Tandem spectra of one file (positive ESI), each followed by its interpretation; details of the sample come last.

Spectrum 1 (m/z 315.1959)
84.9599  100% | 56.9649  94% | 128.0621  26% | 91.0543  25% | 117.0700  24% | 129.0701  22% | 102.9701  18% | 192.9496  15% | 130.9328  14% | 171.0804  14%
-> Composition C20H27O3+; not identified further. Some main peaks are unassigned, so the spectrum may be mixed. Collision energy 80.

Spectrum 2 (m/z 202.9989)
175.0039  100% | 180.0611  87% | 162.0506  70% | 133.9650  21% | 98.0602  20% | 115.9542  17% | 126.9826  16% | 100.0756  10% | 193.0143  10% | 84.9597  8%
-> Mass differences fit CO to 175.0039. Collision energy 40.

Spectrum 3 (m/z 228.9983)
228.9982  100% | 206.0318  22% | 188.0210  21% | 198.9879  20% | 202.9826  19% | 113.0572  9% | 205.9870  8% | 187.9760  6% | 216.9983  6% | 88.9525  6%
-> Mass differences fit CH2O to 198.9879. Collision energy 20.

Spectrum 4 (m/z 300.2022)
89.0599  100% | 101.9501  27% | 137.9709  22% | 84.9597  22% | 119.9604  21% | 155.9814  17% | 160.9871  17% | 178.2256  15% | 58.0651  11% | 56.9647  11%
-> [M+NH4]+ of C12H26O7; best candidate, uncertain: Hexaethylene glycol, OCCOCCOCCOCCOCCOCCO. Some main peaks are unassigned, so the spectrum may be mixed. Collision energy 50.

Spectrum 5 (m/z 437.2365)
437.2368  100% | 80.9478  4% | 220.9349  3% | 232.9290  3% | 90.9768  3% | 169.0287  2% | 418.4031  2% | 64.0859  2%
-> Ion formula probably C18H38NaO10+. Another ion of the same compound would help confirm this. Collision energy 25.

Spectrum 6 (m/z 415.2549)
89.0600  100% [C4H9O2+] | 133.0863  78% [C6H13O3+] | 115.0868  20% | 80.9480  17% | 91.0575  13% | 344.9771  13% | 177.1119  12% [C8H17O4+] | 375.0439  8% | 220.9357  7% | 270.2962  7%
-> [M+H]+ of C18H38O10; best candidate, uncertain: Nonaethylene glycol, OCCOCCOCCOCCOCCOCCOCCOCCOCCO. Confidence 0.60. Collision energy 25.
Structure candidates for C18H38O10 [M+H]+, most likely first: 0.60 Nonaethylene glycol, OCCOCCOCCOCCOCCOCCOCCOCCOCCO | 0.40 none of these

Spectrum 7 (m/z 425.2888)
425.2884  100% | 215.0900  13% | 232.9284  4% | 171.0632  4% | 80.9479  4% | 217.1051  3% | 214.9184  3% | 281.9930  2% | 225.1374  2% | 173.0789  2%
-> Ion formula probably C22H42NaO6+. A better scan would help confirm this. Collision energy 25.

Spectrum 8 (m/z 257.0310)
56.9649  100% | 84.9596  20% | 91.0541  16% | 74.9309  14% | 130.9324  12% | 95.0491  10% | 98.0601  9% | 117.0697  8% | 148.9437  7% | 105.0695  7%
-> Likely inorganic or metal-containing ion. Confidence 0.80. Collision energy 80.

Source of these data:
Organism listed for the study: Homo sapiens
Title: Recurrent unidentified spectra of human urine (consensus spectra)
